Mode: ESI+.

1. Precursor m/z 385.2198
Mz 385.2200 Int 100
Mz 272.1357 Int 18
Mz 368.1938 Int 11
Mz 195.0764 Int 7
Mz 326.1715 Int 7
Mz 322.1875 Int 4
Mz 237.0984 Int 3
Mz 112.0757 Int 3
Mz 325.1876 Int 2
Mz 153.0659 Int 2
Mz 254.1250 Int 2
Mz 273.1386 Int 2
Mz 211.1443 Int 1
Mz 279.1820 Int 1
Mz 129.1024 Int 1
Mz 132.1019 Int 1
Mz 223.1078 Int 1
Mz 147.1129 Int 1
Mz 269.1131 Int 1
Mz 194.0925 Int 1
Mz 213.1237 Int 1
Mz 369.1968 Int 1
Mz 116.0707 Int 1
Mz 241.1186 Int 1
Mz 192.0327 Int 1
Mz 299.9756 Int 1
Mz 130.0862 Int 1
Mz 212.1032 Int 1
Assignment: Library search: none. No confident formula. Mass differences fit NH3 to 368.1938. Small ions: 153.0659 C7H9N2O2+, 147.1129 C6H15N2O2+, 132.1019 C6H14NO2+, 130.0862 C6H12NO2+, 129.1024 C6H13N2O+, 116.0707 C5H10NO2+, 112.0757 C6H10NO+. It comes off at 74 s.

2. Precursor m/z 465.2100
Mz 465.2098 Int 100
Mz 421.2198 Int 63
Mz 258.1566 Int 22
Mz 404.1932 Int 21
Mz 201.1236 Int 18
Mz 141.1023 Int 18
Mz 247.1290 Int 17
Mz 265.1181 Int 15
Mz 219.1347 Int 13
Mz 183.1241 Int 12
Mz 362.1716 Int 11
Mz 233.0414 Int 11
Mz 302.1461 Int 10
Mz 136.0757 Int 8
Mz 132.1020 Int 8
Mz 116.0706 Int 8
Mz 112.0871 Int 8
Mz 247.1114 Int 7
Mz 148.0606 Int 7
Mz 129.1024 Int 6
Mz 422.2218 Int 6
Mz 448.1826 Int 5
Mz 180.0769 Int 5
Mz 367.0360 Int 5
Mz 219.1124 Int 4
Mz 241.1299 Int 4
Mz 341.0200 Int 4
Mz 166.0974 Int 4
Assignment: Likely formula C20H28N6O7 ([M+H]+, ion C20H29N6O7+). It comes off at 40 s.
Assigned peaks: 465.2098 = C20H29N6O7+ (precursor); 448.1826 = C20H26N5O7+ (NH3 lost); 421.2198 = C19H29N6O5+ (CO2 lost); 404.1932 = C19H26N5O5+ (CH3NO2 lost); 362.1716 = C18H24N3O5+ (C2H5N3O2 lost); 302.1461 = C11H20N5O5+ (C9H9NO2 lost); 265.1181 = C13H17N2O4+; 258.1566 = C10H20N5O3+; 247.1290 = C10H19N2O5+; 241.1299 = C10H17N4O3+; 219.1124 = C12H15N2O2+; 201.1236 = C9H17N2O3+; 183.1241 = C8H15N4O+; 180.0769 = C8H10N3O2+; 166.0974 = C8H12N3O+; 148.0606 = C5H10NO4+; 141.1023 = C7H13N2O+; 136.0757 = C8H10NO+; 132.1020 = C6H14NO2+; 129.1024 = C6H13N2O+; 116.0706 = C5H10NO2+; 112.0871 = C5H10N3+

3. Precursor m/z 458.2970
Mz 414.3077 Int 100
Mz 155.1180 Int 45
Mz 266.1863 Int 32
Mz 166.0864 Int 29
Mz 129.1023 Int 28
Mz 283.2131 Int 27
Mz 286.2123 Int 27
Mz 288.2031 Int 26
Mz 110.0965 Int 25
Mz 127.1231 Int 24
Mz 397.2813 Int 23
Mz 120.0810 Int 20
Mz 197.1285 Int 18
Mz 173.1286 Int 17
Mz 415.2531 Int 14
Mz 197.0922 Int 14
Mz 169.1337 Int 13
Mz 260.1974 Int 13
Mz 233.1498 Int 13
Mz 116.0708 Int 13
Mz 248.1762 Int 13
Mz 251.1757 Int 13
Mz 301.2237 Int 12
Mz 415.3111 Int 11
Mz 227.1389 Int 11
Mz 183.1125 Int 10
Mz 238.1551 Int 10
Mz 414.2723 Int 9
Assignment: Ion formula probably C21H40N5O6+. It comes off at 37 s.
Assigned peaks: 414.3077 = C20H40N5O4+ (CO2 lost); 414.2723 = C19H36N5O5+ (C2H4O lost); 397.2813 = C20H37N4O4+ (CH3NO2 lost); 301.2237 = C14H29N4O3+ (C7H11NO3 lost); 288.2031 = C12H26N5O3+ (C9H14O3 lost); 286.2123 = C14H28N3O3+ (C7H12N2O3 lost); 283.2131 = C14H27N4O2+ (C7H13NO4 lost); 266.1863 = C14H24N3O2+ (C7H16N2O4 lost); 260.1974 = C12H26N3O3+ (C9H14N2O3 lost); 251.1757 = C14H23N2O2+; 248.1762 = C14H22N3O+; 238.1551 = C12H20N3O2+; 233.1498 = C10H21N2O4+; 227.1389 = C11H19N2O3+; 197.1285 = C10H17N2O2+; 197.0922 = C9H13N2O3+; 183.1125 = C9H15N2O2+; 173.1286 = C8H17N2O2+; 169.1337 = C9H17N2O+; 166.0864 = C9H12NO2+; 155.1180 = C8H15N2O+; 129.1023 = C6H13N2O+; 127.1231 = C7H15N2+; 120.0810 = C8H10N+; 116.0708 = C5H10NO2+; 110.0965 = C7H12N+

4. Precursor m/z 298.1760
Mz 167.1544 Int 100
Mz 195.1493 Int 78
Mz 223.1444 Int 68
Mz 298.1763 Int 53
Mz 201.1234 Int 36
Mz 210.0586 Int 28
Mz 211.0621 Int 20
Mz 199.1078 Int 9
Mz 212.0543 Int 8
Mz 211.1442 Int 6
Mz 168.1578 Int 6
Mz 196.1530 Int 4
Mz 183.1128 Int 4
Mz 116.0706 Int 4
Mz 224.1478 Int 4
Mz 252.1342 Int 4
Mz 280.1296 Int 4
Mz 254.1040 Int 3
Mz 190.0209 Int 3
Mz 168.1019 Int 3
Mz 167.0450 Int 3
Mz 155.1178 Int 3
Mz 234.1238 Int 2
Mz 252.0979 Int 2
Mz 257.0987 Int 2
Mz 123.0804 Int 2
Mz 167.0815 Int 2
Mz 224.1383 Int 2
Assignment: Ion formula probably C14H24N3O4+. It comes off at 51 s.
Assigned peaks: 298.1763 = C14H24N3O4+ (precursor); 223.1444 = C12H19N2O2+ (C2H5NO2 lost); 211.1442 = C11H19N2O2+ (C3H5NO2 lost); 201.1234 = C9H17N2O3+ (C5H7NO lost); 199.1078 = C9H15N2O3+ (C5H9NO lost); 195.1493 = C11H19N2O+ (C3H5NO3 lost); 183.1128 = C9H15N2O2+ (C5H9NO2 lost); 167.1544 = C10H19N2+ (C4H5NO4 lost)

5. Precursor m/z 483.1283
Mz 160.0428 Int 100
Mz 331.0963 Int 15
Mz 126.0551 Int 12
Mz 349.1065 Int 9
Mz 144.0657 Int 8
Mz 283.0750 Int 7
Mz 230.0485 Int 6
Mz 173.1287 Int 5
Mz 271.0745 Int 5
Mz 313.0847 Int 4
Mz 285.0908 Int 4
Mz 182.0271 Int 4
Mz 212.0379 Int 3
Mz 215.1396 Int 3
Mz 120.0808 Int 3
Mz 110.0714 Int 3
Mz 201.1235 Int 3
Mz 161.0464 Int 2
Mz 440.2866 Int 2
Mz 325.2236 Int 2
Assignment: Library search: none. No confident formula. Small ions: 173.1287 C8H17N2O2+, 144.0657 C6H10NO3+, 126.0551 C6H8NO2+. It comes off at 55 s.

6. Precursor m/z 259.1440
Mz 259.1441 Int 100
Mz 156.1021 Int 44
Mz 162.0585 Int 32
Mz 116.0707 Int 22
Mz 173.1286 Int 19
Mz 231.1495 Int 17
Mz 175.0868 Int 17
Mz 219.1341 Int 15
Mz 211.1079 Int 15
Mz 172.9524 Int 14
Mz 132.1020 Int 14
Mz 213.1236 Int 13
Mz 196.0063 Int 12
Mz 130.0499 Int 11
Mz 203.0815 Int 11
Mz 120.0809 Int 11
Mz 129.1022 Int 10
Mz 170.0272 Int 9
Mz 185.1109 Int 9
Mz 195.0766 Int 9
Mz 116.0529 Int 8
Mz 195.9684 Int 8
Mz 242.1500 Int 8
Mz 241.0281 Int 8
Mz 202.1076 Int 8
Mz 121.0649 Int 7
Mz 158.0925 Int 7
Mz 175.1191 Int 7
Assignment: Composition C15H19N2O2+; not identified further. This ion alone may not settle the call. It comes off at 40 s.

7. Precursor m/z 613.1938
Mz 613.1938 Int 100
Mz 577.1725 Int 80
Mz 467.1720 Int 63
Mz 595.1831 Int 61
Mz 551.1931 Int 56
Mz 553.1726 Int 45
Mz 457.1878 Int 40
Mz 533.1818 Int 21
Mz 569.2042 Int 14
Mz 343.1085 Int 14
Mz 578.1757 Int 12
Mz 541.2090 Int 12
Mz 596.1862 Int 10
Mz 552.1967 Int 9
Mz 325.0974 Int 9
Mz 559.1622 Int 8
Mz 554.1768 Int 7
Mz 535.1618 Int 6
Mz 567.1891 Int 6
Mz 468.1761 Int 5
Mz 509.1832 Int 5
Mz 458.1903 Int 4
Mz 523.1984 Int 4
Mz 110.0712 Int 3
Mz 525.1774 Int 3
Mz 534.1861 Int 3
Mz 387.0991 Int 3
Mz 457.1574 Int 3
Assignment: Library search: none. Formula candidates: C35H28F3N2O5+, score 0.25; C29H30FN4O10+, score 0.25; C27H32F3N4O7S+, score 0.25. Mass differences fit H2O to 595.1831, 2 H2O to 577.1725, CO2 to 569.2042, C2H4O2 to 553.1726. It comes off at 38 s.

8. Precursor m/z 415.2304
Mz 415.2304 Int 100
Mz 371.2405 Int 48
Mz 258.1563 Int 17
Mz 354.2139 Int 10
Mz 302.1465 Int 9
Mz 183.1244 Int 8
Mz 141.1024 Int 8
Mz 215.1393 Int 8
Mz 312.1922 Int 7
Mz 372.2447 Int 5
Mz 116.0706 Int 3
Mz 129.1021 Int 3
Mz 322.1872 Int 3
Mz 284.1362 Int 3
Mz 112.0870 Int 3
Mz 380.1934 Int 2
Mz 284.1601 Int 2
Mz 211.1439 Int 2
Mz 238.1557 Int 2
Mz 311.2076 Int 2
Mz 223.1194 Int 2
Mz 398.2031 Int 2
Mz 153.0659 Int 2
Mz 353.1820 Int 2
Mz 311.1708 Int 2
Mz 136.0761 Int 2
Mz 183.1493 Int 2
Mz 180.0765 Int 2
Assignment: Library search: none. Formula candidates: C17H31N6O6+, score 0.78. If right, neutral C17H30N6O6, [M+H]+. If C17H31N6O6+: fragments: 380.1934 C17H26N5O5+, 371.2405 C16H31N6O4+, 354.2139 C16H28N5O4+, 322.1872 C15H24N5O3+, 312.1922 C15H26N3O4+, 302.1465 C11H20N5O5+, 284.1601 C13H22N3O4+, 284.1362 C11H18N5O4+, 258.1563 C10H20N5O3+, 215.1393 C10H19N2O3+, 211.1439 C11H19N2O2+, 183.1244 C8H15N4O+, 141.1024 C7H13N2O+, 129.1021 C6H13N2O+, 116.0706 C5H10NO2+, 112.0870 C5H10N3+. Mass differences fit CO2 to 371.2405. It comes off at 76 s.

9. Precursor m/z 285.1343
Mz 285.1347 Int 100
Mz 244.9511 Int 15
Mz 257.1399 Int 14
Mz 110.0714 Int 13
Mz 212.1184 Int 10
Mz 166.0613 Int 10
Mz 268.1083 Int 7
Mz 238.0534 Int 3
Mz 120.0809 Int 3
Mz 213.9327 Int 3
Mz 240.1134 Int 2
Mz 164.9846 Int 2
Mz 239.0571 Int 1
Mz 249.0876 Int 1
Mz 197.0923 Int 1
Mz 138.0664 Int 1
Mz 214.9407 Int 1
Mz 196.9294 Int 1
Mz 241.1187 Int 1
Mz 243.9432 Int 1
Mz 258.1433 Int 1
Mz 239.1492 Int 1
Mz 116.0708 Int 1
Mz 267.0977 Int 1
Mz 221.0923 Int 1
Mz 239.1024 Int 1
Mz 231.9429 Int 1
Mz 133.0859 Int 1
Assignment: Composition C15H17N4O2+; not identified further. It comes off at 48 s.
Assigned peaks: 285.1347 = C15H17N4O2+ (precursor); 268.1083 = C15H14N3O2+ (NH3 lost); 257.1399 = C14H17N4O+ (CO lost); 240.1134 = C14H14N3O+ (CH3NO lost); 212.1184 = C13H14N3+ (C2H3NO2 lost); 166.0613 = C7H8N3O2+ (C8H9N lost); 138.0664 = C6H8N3O+ (C9H9NO lost); 120.0809 = C8H10N+ (C7H7N3O2 lost); 116.0708 = C5H10NO2+ (C10H7N3 lost); 110.0714 = C5H8N3+ (C10H9NO2 lost)

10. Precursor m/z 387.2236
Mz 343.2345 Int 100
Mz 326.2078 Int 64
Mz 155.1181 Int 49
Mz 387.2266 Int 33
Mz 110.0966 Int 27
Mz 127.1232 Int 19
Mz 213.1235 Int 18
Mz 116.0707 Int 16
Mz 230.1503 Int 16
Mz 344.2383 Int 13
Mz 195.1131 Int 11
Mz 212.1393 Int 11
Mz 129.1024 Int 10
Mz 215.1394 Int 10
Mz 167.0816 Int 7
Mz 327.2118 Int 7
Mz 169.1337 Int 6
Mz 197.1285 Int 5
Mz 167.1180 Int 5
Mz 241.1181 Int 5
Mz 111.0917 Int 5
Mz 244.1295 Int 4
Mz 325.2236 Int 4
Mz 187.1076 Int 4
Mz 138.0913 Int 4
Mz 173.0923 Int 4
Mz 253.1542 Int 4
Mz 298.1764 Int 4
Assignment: Likely formula C17H30N4O6 ([M+H]+, ion C17H31N4O6+). This scan alone may not settle the call. It comes off at 58 s.
Assigned peaks: 387.2266 = C17H31N4O6+ (precursor); 343.2345 = C16H31N4O4+ (CO2 lost); 326.2078 = C16H28N3O4+ (CH3NO2 lost); 325.2236 = C16H29N4O3+ (CH2O3 lost); 244.1295 = C10H18N3O4+ (C7H13NO2 lost); 241.1181 = C11H17N2O4+ (C6H14N2O2 lost); 230.1503 = C10H20N3O3+ (C7H11NO3 lost); 215.1394 = C10H19N2O3+ (C7H12N2O3 lost); 213.1235 = C10H17N2O3+ (C7H14N2O3 lost); 212.1393 = C10H18N3O2+ (C7H13NO4 lost); 197.1285 = C10H17N2O2+ (C7H14N2O4 lost); 195.1131 = C10H15N2O2+ (C7H16N2O4 lost); 187.1076 = C8H15N2O3+; 169.1337 = C9H17N2O+; 167.1180 = C9H15N2O+; 167.0816 = C8H11N2O2+; 155.1181 = C8H15N2O+; 129.1024 = C6H13N2O+; 127.1232 = C7H15N2+; 116.0707 = C5H10NO2+; 111.0917 = C6H11N2+; 110.0966 = C7H12N+

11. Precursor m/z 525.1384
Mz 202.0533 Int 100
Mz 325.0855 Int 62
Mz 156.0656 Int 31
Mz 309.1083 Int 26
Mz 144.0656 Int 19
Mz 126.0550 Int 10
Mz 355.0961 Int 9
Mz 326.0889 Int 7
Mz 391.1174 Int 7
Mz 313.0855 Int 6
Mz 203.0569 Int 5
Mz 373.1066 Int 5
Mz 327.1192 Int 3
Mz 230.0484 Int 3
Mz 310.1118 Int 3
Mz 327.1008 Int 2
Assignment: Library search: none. No confident formula. Small ions: 156.0656 C7H10NO3+, 144.0656 C6H10NO3+, 126.0550 C6H8NO2+. It comes off at 75 s.

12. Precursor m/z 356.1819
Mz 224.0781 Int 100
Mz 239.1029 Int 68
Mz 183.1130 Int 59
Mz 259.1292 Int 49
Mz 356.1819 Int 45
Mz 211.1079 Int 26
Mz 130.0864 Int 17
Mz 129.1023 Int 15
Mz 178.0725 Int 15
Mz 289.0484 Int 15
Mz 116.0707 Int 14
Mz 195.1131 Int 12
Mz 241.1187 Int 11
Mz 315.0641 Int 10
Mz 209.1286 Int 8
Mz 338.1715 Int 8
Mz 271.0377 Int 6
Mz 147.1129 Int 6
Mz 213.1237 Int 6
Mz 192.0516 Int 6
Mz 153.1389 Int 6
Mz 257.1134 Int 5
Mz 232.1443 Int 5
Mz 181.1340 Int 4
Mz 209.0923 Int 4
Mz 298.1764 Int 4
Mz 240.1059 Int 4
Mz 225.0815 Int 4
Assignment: Likely formula C16H25N3O6 ([M+H]+, ion C16H26N3O6+). It comes off at 41 s.
Assigned peaks: 356.1819 = C16H26N3O6+ (precursor); 338.1715 = C16H24N3O5+ (H2O lost); 259.1292 = C11H19N2O5+ (C5H7NO lost); 257.1134 = C11H17N2O5+ (C5H9NO lost); 241.1187 = C11H17N2O4+ (C5H9NO2 lost); 239.1029 = C11H15N2O4+ (C5H11NO2 lost); 232.1443 = C13H18N3O+ (C3H8O5 lost); 213.1237 = C10H17N2O3+ (C6H9NO3 lost); 211.1079 = C10H15N2O3+ (C6H11NO3 lost); 209.1286 = C11H17N2O2+ (C5H9NO4 lost); 195.1131 = C10H15N2O2+ (C6H11NO4 lost); 183.1130 = C9H15N2O2+ (C7H11NO4 lost); 181.1340 = C10H17N2O+ (C6H9NO5 lost); 153.1389 = C9H17N2+; 147.1129 = C6H15N2O2+; 130.0864 = C6H12NO2+; 129.1023 = C6H13N2O+; 116.0707 = C5H10NO2+

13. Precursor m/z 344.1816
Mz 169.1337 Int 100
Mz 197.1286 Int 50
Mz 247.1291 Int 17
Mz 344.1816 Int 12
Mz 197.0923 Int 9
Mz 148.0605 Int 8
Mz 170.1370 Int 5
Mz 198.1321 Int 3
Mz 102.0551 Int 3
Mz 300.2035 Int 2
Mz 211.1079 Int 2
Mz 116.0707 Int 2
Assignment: [M+H]+ of C15H25N3O6; a weak lead is Pro-Val-Glu, CC(C)C(NC(=O)C1CCCN1)C(=O)NC(CCC(=O)O)C(=O)O or something close to it. It comes off at 36 s.
Assigned peaks: 344.1816 = C15H26N3O6+ (precursor); 247.1291 = C10H19N2O5+ (C5H7NO lost); 197.1286 = C10H17N2O2+ (C5H9NO4 lost); 197.0923 = C9H13N2O3+ (C6H13NO3 lost); 169.1337 = C9H17N2O+ (C6H9NO5 lost); 148.0605 = C5H10NO4+ (C10H16N2O2 lost)

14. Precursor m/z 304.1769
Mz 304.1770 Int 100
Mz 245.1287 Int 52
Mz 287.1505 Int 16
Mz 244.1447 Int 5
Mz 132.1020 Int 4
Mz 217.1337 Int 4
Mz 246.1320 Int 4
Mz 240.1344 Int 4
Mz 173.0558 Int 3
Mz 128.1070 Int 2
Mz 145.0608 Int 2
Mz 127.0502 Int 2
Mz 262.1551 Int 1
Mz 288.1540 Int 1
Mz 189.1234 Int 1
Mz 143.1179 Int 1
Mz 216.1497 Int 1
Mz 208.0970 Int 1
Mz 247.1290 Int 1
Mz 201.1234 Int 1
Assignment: [M+H]+ of C15H21N5O2; a weak lead is N=C(N)NCCCC1NC(=O)C(Cc2ccccc2)NC1=O or something close to it. Likely class: Carboxylic acids and derivatives. It comes off at 47 s.
Assigned peaks: 304.1770 = C15H22N5O2+ (precursor); 287.1505 = C15H19N4O2+ (NH3 lost); 245.1287 = C14H17N2O2+ (CH5N3 lost); 244.1447 = C14H18N3O+ (CH4N2O lost); 217.1337 = C13H17N2O+ (C2H5N3O lost); 132.1020 = C6H14NO2+ (C9H8N4 lost); 128.1070 = C7H14NO+ (C8H8N4O lost)
Ranked candidates for C15H21N5O2 [M+H]+: N=C(N)NCCCC1NC(=O)C(Cc2ccccc2)NC1=O, p=0.63; other, p=0.37

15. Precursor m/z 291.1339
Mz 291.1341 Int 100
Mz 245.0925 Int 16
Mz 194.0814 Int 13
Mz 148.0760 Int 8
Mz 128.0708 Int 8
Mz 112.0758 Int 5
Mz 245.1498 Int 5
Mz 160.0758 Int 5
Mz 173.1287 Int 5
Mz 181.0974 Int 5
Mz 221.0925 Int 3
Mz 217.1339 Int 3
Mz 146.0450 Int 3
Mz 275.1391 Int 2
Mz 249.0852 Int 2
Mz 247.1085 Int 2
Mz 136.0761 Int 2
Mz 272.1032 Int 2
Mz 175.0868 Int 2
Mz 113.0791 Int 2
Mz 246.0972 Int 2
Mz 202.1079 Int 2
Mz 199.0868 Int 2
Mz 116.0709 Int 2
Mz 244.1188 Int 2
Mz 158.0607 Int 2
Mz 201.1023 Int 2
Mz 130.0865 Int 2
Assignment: Likely formula C15H18N2O4 ([M+H]+, ion C15H19N2O4+). It comes off at 38 s.
Assigned peaks: 291.1341 = C15H19N2O4+ (precursor); 247.1085 = C13H15N2O3+ (C2H4O lost); 245.0925 = C13H13N2O3+ (C2H6O lost); 221.0925 = C11H13N2O3+ (C4H6O lost); 217.1339 = C13H17N2O+ (C2H2O3 lost); 202.1079 = C9H16NO4+ (C6H3N lost); 201.1023 = C12H13N2O+ (C3H6O3 lost); 199.0868 = C12H11N2O+ (C3H8O3 lost); 194.0814 = C10H12NO3+ (C5H7NO lost); 181.0974 = C9H13N2O2+ (C6H6O2 lost); 175.0868 = C10H11N2O+ (C5H8O3 lost); 160.0758 = C10H10NO+ (C5H9NO3 lost); 158.0607 = C10H8NO+ (C5H11NO3 lost); 148.0760 = C9H10NO+ (C6H9NO3 lost); 146.0450 = C5H8NO4+ (C10H11N lost); 136.0761 = C8H10NO+ (C7H9NO3 lost); 130.0865 = C6H12NO2+ (C9H7NO2 lost); 128.0708 = C6H10NO2+ (C9H9NO2 lost); 116.0709 = C5H10NO2+ (C10H9NO2 lost); 112.0758 = C6H10NO+ (C9H9NO3 lost)
Ranked candidates for C15H18N2O4 [M+H]+: 2-(butanoylamino)-3-(5-hydroxy-1H-indol-3-yl)propanoic acid, CCCC(=O)NC(Cc1c[nH]c2ccc(O)cc12)C(=O)O, p=0.43; other, p=0.57

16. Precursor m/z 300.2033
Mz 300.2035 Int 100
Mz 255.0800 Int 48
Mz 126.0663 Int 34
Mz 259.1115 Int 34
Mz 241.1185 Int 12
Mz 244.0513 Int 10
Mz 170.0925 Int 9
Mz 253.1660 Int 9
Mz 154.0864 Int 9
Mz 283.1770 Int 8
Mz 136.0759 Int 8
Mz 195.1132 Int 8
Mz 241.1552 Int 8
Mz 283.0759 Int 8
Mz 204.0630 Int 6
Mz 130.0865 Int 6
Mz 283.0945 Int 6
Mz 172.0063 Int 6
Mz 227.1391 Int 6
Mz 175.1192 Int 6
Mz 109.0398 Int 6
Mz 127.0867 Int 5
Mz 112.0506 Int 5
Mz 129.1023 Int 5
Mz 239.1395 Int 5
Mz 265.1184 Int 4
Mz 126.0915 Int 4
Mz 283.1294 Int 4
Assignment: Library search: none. No confident formula. Mass differences fit NH3 to 283.1770. Small ions: 170.0925 C7H12N3O2+, 136.0759 C8H10NO+, 129.1023 C6H13N2O+, 127.0867 C6H11N2O+, 126.0915 C7H12NO+, 126.0663 C5H8N3O+, 112.0506 C4H6N3O+, 109.0398 C5H5N2O+. Commonly read as 136.0759 (tyrosine immonium), though other structures fit. It comes off at 40 s.

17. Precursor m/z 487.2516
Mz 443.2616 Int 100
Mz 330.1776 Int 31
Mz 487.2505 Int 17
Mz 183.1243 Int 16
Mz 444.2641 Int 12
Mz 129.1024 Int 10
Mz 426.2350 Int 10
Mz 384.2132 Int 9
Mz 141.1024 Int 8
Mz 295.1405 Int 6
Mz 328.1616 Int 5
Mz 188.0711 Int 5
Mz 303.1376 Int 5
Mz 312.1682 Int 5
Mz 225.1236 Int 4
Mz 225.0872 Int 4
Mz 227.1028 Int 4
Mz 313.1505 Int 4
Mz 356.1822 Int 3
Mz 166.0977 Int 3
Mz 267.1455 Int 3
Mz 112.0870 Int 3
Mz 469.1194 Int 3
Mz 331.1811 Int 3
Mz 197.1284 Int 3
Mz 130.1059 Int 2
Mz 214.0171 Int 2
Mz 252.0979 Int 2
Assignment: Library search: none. No confident formula. Mass differences fit CO2 to 443.2616. Small ions: 141.1024 C7H13N2O+, 129.1024 C6H13N2O+. It comes off at 60 s.

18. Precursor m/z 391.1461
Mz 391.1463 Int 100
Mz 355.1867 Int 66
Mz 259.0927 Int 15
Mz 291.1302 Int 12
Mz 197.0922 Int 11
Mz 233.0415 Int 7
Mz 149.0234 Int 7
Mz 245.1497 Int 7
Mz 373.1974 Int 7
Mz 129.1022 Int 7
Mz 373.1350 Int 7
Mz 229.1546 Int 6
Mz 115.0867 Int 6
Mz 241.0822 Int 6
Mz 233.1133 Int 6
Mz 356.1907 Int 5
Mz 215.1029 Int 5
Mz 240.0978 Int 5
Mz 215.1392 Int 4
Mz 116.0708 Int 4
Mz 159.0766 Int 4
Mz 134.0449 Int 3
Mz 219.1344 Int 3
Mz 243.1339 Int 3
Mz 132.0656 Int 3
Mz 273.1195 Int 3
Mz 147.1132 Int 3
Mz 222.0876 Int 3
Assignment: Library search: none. No confident formula. Mass differences fit H2O to 373.1350. Small ions: 159.0766 C6H11N2O3+, 129.1022 C6H13N2O+, 116.0708 C5H10NO2+, 115.0867 C5H11N2O+. It comes off at 40 s.

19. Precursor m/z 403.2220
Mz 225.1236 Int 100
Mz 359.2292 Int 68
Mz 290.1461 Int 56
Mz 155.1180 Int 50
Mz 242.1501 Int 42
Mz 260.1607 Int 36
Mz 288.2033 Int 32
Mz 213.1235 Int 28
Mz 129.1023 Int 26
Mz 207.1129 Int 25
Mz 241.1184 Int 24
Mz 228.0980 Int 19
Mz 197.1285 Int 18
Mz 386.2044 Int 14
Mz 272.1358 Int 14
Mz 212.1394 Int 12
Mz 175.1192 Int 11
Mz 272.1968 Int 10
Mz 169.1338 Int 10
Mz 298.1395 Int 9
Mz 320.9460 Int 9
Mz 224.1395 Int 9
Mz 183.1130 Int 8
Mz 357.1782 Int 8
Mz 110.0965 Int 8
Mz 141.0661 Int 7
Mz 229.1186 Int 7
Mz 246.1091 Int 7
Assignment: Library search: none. No confident formula. Small ions: 169.1338 C9H17N2O+, 155.1180 C8H15N2O+, 141.0661 C6H9N2O2+, 129.1023 C6H13N2O+, 110.0965 C7H12N+. It comes off at 37 s.

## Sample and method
Source: Flavobacterium sp. GV063
Instrument: Q Exactive
This injection: method: C18 reverse phase, positive mode, Q Exactive; extract: methanol-water (1:1); material: culture supernatant; medium: R2A; strain: Flavobacterium sp. GV063
Title: Populus trees 153 microbial isolates
Tags: Populus tree, Plant-microbiome
MassIVE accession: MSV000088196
